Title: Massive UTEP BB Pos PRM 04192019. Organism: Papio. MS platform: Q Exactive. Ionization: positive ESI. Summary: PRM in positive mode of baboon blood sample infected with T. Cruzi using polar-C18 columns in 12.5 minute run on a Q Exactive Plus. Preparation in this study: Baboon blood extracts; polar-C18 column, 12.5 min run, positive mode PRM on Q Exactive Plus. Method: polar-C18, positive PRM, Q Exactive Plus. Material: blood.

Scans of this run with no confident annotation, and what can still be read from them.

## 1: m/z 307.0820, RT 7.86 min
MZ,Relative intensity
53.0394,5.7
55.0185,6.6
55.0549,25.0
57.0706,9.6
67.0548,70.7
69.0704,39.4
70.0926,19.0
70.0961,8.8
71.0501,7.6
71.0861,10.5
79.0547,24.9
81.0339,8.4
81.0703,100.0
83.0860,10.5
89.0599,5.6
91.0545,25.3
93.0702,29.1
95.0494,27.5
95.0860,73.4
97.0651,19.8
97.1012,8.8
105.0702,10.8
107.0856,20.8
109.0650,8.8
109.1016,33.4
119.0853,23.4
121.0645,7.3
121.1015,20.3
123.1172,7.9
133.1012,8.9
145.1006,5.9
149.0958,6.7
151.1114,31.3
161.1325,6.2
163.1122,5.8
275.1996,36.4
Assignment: Small ions: 123.1172 C9H15+, 121.1015 C9H13+, 109.1016 C8H13+, 107.0856 C8H11+, 105.0702 C8H9+, 97.1012 C7H13+, 95.0860 C7H11+, 93.0702 C7H9+, 91.0545 C7H7+, 89.0599 C4H9O2+, 83.0860 C6H11+, 81.0703 C6H9+, 79.0547 C6H7+, 71.0861 C5H11+, 69.0704 C5H9+, 67.0548 C5H7+, 57.0706 C4H9+, 55.0549 C4H7+, 55.0185 C3H3O+, 53.0394 C4H5+. Ranked ion formulas (unconfirmed): C15H15O7+, score 0.44. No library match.

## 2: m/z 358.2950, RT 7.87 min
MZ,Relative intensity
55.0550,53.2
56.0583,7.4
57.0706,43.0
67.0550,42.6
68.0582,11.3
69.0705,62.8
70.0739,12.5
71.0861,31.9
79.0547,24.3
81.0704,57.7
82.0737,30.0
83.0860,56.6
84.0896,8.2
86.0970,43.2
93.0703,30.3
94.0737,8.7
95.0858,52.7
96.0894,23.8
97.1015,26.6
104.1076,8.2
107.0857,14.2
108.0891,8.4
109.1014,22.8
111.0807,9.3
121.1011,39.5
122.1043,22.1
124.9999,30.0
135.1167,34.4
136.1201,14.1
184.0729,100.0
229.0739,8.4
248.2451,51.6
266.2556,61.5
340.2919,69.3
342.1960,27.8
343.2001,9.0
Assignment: Small ions: 109.1014 C8H13+, 107.0857 C8H11+, 104.1076 C5H14NO+, 97.1015 C7H13+, 95.0858 C7H11+, 93.0703 C7H9+, 86.0970 C5H12N+, 83.0860 C6H11+, 81.0704 C6H9+, 79.0547 C6H7+, 71.0861 C5H11+, 69.0705 C5H9+, 67.0550 C5H7+, 57.0706 C4H9+, 55.0550 C4H7+. No confident formula. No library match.

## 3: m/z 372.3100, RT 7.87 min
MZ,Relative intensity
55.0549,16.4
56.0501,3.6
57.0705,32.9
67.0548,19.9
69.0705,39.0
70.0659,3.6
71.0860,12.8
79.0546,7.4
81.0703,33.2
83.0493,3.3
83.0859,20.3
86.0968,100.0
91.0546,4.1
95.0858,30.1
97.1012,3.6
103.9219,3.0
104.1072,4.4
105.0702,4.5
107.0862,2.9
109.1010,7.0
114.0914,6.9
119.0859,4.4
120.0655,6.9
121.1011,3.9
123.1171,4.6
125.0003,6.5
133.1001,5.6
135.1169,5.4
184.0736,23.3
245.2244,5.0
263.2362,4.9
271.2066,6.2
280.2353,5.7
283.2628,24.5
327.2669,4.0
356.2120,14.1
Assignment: The ion is C21H42NO4+. A better scan would help confirm this. Confidence 0.97.
Peak assignments: 283.2628: C18H35O2+ (C3H7NO2 lost); 263.2362: C18H31O+; 135.1169: C10H15+; 133.1001: C10H13+; 123.1171: C9H15+; 120.0655: C4H10NO3+; 119.0859: C9H11+; 114.0914: C6H12NO+; 109.1010: C8H13+; 105.0702: C8H9+; 104.1072: C5H14NO+; 95.0858: C7H11+; 91.0546: C7H7+; 86.0968: C5H12N+; 83.0859: C6H11+; 81.0703: C6H9+; 79.0546: C6H7+; 71.0860: C5H11+; 69.0705: C5H9+; 67.0548: C5H7+; 57.0705: C4H9+; 55.0549: C4H7+

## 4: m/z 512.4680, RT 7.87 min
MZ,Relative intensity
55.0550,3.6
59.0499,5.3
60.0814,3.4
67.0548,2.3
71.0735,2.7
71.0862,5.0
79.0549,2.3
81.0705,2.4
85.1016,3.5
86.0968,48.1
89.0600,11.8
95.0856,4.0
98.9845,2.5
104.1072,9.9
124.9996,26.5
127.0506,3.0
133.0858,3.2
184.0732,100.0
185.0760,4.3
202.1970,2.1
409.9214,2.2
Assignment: Small ions: 104.1072 C5H14NO+, 89.0600 C4H9O2+, 86.0968 C5H12N+, 71.0862 C5H11+, 59.0499 C3H7O+. No confident formula. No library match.

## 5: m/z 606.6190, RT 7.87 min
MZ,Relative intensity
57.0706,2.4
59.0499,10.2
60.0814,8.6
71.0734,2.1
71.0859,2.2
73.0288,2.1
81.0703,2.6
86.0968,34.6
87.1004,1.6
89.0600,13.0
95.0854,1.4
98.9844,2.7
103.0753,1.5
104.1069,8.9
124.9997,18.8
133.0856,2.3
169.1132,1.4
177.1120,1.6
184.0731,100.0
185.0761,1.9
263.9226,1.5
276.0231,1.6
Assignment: Small ions: 104.1069 C5H14NO+, 89.0600 C4H9O2+, 86.0968 C5H12N+, 60.0814 C3H10N+, 59.0499 C3H7O+. No confident formula. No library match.

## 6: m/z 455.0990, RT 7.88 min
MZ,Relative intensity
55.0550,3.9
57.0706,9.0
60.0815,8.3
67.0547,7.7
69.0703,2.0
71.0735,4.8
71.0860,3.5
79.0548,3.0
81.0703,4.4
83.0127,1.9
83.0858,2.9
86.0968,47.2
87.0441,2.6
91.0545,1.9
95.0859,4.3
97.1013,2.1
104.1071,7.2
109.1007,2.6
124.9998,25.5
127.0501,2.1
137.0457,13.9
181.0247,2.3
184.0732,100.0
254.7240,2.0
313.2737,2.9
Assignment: Small ions: 104.1071 C5H14NO+, 86.0968 C5H12N+, 67.0547 C5H7+, 60.0815 C3H10N+, 57.0706 C4H9+. No confident formula. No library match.

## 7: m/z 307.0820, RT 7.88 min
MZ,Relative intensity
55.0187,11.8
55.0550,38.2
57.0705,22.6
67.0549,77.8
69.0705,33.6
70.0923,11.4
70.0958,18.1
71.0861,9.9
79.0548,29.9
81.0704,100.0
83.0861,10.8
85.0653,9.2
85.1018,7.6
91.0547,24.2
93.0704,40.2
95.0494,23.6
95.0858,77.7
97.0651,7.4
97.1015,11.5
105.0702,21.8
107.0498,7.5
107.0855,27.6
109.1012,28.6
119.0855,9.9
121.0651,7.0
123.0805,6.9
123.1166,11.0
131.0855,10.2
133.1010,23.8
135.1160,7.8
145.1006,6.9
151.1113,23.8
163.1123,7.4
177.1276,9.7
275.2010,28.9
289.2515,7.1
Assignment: Ranked ion formulas (unconfirmed): C15H15O7+, score 0.51. Under C15H15O7+: peaks explained: 145.1006 C11H13+, 131.0855 C10H11+, 123.0805 C8H11O+, 121.0651 C8H9O+, 119.0855 C9H11+, 107.0855 C8H11+, 107.0498 C7H7O+, 105.0702 C8H9+, 97.0651 C6H9O+, 95.0858 C7H11+, 95.0494 C6H7O+, 93.0704 C7H9+, 91.0547 C7H7+, 85.0653 C5H9O+, 81.0704 C6H9+, 79.0548 C6H7+, 69.0705 C5H9+, 67.0549 C5H7+, 57.0705 C4H9+, 55.0550 C4H7+, 55.0187 C3H3O+. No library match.

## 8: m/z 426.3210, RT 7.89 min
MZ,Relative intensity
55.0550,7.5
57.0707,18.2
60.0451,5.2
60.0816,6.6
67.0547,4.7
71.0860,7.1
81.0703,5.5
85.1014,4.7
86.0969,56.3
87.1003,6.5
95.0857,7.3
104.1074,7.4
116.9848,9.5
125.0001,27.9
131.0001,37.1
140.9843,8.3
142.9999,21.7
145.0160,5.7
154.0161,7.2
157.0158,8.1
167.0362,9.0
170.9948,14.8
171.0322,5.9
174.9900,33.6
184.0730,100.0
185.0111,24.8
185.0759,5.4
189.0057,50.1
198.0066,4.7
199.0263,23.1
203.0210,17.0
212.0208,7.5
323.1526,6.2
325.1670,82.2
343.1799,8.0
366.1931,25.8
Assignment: Small ions: 104.1074 C5H14NO+, 95.0857 C7H11+, 86.0969 C5H12N+, 81.0703 C6H9+, 71.0860 C5H11+, 60.0816 C3H10N+, 60.0451 C2H6NO+, 57.0707 C4H9+, 55.0550 C4H7+. No confident formula. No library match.

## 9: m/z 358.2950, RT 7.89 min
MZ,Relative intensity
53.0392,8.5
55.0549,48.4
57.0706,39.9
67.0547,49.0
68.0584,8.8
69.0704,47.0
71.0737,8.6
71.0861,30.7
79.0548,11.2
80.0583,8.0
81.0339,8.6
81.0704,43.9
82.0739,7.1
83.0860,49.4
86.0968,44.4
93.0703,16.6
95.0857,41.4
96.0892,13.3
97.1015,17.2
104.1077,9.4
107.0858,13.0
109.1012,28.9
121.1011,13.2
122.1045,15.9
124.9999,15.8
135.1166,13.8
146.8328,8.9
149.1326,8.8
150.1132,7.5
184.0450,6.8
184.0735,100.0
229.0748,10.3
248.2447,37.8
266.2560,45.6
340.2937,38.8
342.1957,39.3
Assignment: Small ions: 150.1132 C6H16NO3+, 149.1326 C11H17+, 109.1012 C8H13+, 107.0858 C8H11+, 104.1077 C5H14NO+, 97.1015 C7H13+, 95.0857 C7H11+, 93.0703 C7H9+, 86.0968 C5H12N+, 83.0860 C6H11+, 81.0704 C6H9+, 79.0548 C6H7+, 71.0861 C5H11+, 69.0704 C5H9+, 67.0547 C5H7+, 57.0706 C4H9+, 55.0549 C4H7+, 53.0392 C4H5+. No confident formula. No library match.

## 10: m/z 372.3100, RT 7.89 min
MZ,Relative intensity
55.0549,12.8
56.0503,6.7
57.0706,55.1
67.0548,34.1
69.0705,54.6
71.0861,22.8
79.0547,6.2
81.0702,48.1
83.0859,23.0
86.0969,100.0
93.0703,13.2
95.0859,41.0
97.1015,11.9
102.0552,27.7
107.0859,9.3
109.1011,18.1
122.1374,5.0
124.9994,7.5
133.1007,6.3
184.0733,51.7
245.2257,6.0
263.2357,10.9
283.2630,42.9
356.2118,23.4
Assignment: Ranked ion formulas (unconfirmed): C21H42NO4+, score 0.69. Under C21H42NO4+: peaks explained: 283.2630 C18H35O2+, 263.2357 C18H31O+, 245.2257 C18H29+, 133.1007 C10H13+, 109.1011 C8H13+, 107.0859 C8H11+, 97.1015 C7H13+, 95.0859 C7H11+, 93.0703 C7H9+, 83.0859 C6H11+, 81.0702 C6H9+, 79.0547 C6H7+, 71.0861 C5H11+, 69.0705 C5H9+, 67.0548 C5H7+, 57.0706 C4H9+, 55.0549 C4H7+. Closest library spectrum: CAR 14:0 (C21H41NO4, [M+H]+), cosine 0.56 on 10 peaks; too weak to name it.

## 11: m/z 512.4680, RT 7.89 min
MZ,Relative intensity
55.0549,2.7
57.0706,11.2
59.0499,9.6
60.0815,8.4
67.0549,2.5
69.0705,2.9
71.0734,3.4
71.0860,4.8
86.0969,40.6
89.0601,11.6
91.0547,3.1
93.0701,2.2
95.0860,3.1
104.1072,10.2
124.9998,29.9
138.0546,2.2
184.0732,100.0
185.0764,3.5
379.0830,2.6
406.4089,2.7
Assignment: Small ions: 104.1072 C5H14NO+, 89.0601 C4H9O2+, 86.0969 C5H12N+, 60.0815 C3H10N+, 59.0499 C3H7O+, 57.0706 C4H9+. No confident formula. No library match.

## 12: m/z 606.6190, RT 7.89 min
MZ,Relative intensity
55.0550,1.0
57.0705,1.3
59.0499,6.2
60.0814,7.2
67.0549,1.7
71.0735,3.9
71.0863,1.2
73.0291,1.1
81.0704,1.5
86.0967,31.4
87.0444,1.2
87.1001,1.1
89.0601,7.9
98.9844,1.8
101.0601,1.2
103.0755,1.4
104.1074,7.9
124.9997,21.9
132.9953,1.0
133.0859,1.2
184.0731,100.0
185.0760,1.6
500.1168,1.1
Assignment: Small ions: 104.1074 C5H14NO+, 89.0601 C4H9O2+, 86.0967 C5H12N+, 60.0814 C3H10N+, 59.0499 C3H7O+. No confident formula. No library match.

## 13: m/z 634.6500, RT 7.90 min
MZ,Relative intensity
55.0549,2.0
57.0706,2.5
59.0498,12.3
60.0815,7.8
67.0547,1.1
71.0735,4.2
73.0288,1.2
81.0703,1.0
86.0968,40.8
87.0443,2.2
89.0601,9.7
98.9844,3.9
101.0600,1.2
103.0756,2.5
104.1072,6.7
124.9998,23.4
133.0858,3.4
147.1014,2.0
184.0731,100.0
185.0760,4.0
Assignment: Small ions: 104.1072 C5H14NO+, 89.0601 C4H9O2+, 86.0968 C5H12N+, 60.0815 C3H10N+, 59.0498 C3H7O+. No confident formula. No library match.

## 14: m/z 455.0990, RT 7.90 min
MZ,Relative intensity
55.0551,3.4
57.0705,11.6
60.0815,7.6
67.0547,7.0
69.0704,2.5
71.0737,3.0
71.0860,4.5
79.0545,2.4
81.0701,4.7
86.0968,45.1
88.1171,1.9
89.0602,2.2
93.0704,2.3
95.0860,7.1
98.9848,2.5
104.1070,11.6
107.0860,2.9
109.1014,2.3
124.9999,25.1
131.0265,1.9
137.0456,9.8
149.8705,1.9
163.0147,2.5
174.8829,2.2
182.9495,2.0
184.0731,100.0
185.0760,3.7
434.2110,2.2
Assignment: Small ions: 104.1070 C5H14NO+, 95.0860 C7H11+, 86.0968 C5H12N+, 67.0547 C5H7+, 60.0815 C3H10N+, 57.0705 C4H9+. No confident formula. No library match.

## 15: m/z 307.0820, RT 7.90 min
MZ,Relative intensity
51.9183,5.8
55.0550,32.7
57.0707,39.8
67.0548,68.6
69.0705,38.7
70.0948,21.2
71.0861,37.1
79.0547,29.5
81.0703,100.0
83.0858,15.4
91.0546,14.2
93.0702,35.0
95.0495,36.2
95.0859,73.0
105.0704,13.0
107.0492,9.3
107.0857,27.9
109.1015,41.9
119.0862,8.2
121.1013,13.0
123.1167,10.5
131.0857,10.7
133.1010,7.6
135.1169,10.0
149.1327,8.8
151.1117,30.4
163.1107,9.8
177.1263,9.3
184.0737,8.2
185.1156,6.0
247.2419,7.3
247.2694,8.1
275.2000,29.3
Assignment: Small ions: 131.0857 C10H11+, 121.1013 C9H13+, 119.0862 C9H11+, 109.1015 C8H13+, 107.0857 C8H11+, 105.0704 C8H9+, 95.0859 C7H11+, 93.0702 C7H9+, 91.0546 C7H7+, 83.0858 C6H11+, 81.0703 C6H9+, 79.0547 C6H7+, 71.0861 C5H11+, 69.0705 C5H9+, 67.0548 C5H7+, 57.0707 C4H9+, 55.0550 C4H7+. Ranked ion formulas (unconfirmed): C15H15O7+, score 0.46. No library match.

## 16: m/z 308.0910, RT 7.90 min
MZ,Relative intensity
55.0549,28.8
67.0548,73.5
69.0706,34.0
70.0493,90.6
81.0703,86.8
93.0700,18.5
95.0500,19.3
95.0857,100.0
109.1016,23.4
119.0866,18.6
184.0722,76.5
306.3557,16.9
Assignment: Small ions: 119.0866 C9H11+, 109.1016 C8H13+, 95.0857 C7H11+, 93.0700 C7H9+, 81.0703 C6H9+, 69.0706 C5H9+, 67.0548 C5H7+, 55.0549 C4H7+. No confident formula. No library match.
